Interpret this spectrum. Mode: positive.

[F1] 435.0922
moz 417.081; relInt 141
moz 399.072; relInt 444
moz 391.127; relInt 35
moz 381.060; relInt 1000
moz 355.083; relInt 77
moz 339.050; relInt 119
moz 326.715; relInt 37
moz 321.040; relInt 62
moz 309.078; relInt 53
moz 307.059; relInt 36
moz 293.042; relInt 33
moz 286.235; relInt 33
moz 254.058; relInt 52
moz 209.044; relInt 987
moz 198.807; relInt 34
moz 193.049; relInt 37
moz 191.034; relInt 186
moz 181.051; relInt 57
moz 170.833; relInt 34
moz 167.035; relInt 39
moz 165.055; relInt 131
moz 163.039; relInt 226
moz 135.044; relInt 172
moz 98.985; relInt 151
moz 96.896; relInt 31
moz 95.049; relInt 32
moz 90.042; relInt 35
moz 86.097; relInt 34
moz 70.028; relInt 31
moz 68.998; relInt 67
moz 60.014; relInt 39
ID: Not annotated. Eluted at 155 s.

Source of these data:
Organism or sample type: Penicillium brevicompactum
Instrument: Q Exactive Plus
Preparation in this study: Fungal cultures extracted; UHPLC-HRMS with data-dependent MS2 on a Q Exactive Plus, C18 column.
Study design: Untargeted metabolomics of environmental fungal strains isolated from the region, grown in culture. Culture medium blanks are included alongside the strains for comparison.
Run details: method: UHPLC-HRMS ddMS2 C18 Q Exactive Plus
Title: environmental fungi dataset 01
